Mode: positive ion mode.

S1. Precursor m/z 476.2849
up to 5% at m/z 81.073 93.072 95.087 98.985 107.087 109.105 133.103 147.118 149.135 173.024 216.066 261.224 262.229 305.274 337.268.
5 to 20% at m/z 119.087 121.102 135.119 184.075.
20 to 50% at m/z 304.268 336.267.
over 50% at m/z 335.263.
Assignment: Mass differences fit C2H8NO4P to 335.263. Fragments with one fitting formula: 121.102 C9H13+. No confident formula. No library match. tR 6.5 min.

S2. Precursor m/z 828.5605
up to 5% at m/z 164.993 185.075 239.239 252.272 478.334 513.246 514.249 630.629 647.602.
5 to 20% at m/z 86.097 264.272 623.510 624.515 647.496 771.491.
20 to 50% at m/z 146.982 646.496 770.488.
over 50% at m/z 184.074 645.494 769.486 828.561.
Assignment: Mass differences fit C3H9N to 769.486. Fragments with one fitting formula: 86.097 C5H12N+. No confident formula. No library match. tR 9.7 min.

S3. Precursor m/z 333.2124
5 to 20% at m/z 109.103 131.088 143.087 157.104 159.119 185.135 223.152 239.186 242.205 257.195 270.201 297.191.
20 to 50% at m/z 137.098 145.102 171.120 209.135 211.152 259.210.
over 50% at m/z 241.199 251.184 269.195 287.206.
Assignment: Mass differences fit 2 H2O to 297.191, CH2O2 to 287.206, CH2O2 + H2O to 269.195. Ranked ion formulas (unconfirmed): C14H29N4O5+, score 0.14. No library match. tR 4.0 min.

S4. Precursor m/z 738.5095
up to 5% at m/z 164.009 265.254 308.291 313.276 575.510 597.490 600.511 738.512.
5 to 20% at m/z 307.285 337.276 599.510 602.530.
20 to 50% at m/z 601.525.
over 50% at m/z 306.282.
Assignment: Tentative composition C39H74NNaO8P+. tR 9.4 min.

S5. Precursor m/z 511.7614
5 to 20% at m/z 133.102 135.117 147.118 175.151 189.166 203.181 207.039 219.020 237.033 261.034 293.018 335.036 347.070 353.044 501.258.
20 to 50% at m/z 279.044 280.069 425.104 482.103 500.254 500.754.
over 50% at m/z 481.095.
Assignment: Fragments with one fitting formula: 135.117 C10H15+. No confident formula. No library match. tR 5.8 min.

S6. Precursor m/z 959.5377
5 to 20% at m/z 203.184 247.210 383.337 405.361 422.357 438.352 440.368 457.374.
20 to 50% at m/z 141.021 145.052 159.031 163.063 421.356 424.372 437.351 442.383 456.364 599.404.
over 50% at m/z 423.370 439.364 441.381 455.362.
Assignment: No confident formula. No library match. tR 5.7 min.

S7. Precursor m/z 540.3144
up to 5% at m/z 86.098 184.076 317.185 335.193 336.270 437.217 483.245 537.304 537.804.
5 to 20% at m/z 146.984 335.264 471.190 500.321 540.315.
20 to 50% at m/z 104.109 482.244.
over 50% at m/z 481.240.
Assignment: Tentative composition C28H46NO9+. The call may need more than this one scan. (p = 0.51). tR 6.5 min.
Assigned peaks: 481.240: C25H37O9+ (C3H9N lost); 540.315: C28H46NO9+ (precursor)

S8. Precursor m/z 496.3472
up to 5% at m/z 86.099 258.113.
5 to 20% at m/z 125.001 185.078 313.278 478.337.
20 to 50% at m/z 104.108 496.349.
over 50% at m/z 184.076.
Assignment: No confident formula. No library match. tR 7.0 min.

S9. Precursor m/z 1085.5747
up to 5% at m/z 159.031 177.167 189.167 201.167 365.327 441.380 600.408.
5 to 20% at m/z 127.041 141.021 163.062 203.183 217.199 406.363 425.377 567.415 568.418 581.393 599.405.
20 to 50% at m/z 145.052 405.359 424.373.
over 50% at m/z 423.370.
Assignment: Tentative composition C51H89O24+. The call may need more than this one scan. Much of the strong signal is not assigned to this ion. tR 6.0 min.

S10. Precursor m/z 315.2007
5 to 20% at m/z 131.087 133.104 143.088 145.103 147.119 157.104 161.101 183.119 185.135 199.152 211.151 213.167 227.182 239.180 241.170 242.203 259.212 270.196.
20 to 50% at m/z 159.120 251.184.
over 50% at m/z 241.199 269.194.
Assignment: Mass differences fit CH2O2 to 269.194, CH2O2 + H2O to 251.184, C2H2O3 to 241.199. Ranked ion formulas (unconfirmed): C17H31O3S+, score 0.13. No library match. tR 4.6 min.

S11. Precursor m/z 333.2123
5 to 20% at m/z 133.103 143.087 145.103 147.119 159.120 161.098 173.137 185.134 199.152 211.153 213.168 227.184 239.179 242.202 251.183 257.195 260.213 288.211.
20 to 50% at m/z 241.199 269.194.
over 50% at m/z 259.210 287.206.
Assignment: Mass differences fit CH2O2 to 287.206, CH2O2 + H2O to 269.194, C2H2O3 to 259.210. No confident formula. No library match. tR 4.6 min.

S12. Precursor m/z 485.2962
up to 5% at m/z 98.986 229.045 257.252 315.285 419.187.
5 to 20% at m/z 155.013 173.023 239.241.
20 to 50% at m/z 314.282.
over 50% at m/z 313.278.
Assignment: Tentative composition C24H47NaO6P+. Another ion of the same compound would help confirm this. Much of the strong signal is not assigned to this ion. tR 7.1 min.

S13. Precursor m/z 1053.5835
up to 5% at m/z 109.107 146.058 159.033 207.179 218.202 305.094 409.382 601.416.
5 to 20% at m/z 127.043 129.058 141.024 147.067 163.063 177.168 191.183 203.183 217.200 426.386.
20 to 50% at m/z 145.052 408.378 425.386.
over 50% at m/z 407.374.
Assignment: Tentatively the lipid LPC 18:4 (C26H46NO7P, [2M+Na]+). Another ion of the same compound would help confirm this. (p = 0.52). tR 6.2 min.

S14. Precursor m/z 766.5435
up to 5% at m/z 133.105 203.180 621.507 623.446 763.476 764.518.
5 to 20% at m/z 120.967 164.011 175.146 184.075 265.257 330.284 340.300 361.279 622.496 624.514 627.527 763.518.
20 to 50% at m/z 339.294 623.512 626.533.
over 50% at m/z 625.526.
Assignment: Mass differences fit C2H8NO4P to 625.526. No confident formula. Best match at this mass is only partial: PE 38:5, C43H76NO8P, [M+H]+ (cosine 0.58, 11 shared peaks). tR 8.6 min.

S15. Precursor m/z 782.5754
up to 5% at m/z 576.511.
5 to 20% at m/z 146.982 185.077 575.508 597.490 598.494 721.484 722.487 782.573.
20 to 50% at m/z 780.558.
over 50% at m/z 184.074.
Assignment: Tentative composition C44H81NO8P+. Likely class: Glycerophospholipids. (p = 0.70). tR 10.3 min.

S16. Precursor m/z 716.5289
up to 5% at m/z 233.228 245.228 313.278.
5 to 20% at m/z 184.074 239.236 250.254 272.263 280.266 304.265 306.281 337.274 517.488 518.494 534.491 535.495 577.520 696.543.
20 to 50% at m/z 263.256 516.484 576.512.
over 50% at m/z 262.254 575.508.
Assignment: The ion is C39H75NO8P+. (p = 0.93). tR 9.9 min.
Assigned peaks: 239.236: C16H31O+; 250.254: C17H32N+; 262.254: C18H32N+; 304.265: C20H34NO+; 337.274: C21H37O3+; 518.494: C34H64NO2+; 577.520: C37H69O4+

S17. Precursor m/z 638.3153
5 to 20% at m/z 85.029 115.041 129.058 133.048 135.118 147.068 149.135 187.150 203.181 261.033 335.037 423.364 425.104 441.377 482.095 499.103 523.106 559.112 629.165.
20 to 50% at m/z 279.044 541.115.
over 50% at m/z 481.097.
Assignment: Tentative composition C33H44N5O8+. A better scan would help confirm this. Much of the strong signal is not assigned to this ion. tR 4.6 min.

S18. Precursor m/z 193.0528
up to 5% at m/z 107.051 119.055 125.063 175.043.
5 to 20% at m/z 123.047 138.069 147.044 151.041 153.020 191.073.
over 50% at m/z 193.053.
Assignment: Mass differences fit H2O to 175.043, C2H2O to 151.041, C3H2O3 to 107.051. No confident formula. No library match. tR 4.2 min.

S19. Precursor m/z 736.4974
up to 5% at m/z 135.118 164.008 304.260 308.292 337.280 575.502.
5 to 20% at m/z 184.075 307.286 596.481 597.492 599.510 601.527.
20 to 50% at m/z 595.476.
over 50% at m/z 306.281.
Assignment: The ion is C41H71NO8P+. tR 9.7 min.

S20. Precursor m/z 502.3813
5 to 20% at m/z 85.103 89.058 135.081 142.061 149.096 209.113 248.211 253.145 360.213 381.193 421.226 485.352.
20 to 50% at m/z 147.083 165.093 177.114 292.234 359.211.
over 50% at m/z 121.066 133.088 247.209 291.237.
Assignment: Mass differences fit NH3 to 485.352. Fragments with one fitting formula: 135.081 C9H11O+, 89.058 C4H9O2+. No confident formula. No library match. tR 7.7 min.

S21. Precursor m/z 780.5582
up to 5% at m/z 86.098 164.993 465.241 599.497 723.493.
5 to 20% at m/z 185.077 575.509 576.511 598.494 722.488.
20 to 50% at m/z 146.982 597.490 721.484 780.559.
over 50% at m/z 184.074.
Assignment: Tentatively the lipid PC 36:5 (C44H78NO8P, [M+H]+). (p = 0.58). tR 10.4 min.
Assigned peaks: 721.484: C41H70O8P+ (C3H9N lost); 780.559: C44H79NO8P+ (precursor)

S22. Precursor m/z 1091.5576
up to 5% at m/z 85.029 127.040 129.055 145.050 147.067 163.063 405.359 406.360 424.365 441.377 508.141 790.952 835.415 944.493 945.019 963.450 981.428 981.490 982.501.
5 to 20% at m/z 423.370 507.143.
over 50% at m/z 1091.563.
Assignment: Tentative composition C53H87O23+. (p = 0.76). tR 6.1 min.
Assigned peaks: 85.029: C4H5O2+; 129.055: C6H9O3+; 145.050: C6H9O4+; 405.359: C23H49O5+; 507.143: C31H23O7+; 835.415: C36H67O21+; 981.490: C46H77O22+; 1091.563: C53H87O23+ (precursor)
Ranked candidates for C53H86O23 [M+H]+: Araliasaponin III, CC1(C)CCC2(C(=O)OC3OC(CO)C(O)C(O)C3O)C(O)CC3(C)C(=CCC4C5(C)CCC(OC6OCC(O)C(OC7OC(CO)C(O)C(OC8OC(CO)C(O)C(O)C8O)C7O)C6O)C(C)(C)C5CCC43C)C2C1, p=10%; CC1(C)CCC2(C(=O)OC3OC(COC4OC(CO)C(O)C(O)C4O)C(O)C(O)C3O)CCC3(C)C(=CCC4C5(C)CCC(OC6OCC(O)C(O)C6OC6OC(CO)C(O)C(O)C6O)C(C)(CO)C5CCC43C)C2C1, p=5%; CC1(C)CCC2(C(=O)OC3OC(COC4OC(CO)C(O)C(O)C4O)C(O)C(O)C3O)CCC3(C)C(=CCC4C5(C)CCC(OC6OC(CO)C(O)C(O)C6OC6OCC(O)C(O)C6O)C(C)(CO)C5CCC43C)C2C1, p=4%; CC1(C)CCC2(C(=O)OC3OC(COC4OC(CO)C(O)C(O)C4O)C(O)C(O)C3O)CCC3(C)C(=CCC4C5(C)CCC(OC6OCC(O)C(OC7OC(CO)C(O)C(O)C7O)C6O)C(C)(CO)C5CCC43C)C2C1, p=4%; CC1(C)CCC2(C(=O)OC3OC(COC4OC(CO)C(O)C(O)C4O)C(O)C(O)C3O)CCC3(C)C(=CCC4C5(C)CCC(OC6OC(CO)C(O)C(OC7OCC(O)C(O)C7O)C6O)C(C)(CO)C5CCC43C)C2C1, p=3%; not listed, p=74%

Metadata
Source given for the study: food metagenome
Mass spectrometer: maXis
Preparation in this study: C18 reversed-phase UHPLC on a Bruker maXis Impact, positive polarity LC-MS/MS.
Study design: A test dataset of diverse food samples (plant, meat, dairy, fish, processed foods) analysed by untargeted LC-MS/MS for a food ontology and metabolomics workshop. Each run is a different food item; no experimental intervention is designed.
Sample metadata: setting: food; method: maXis Impact C18 RP-UHPLC positive mode; material: plum spread
Dataset: GFOP CMI workshop test data
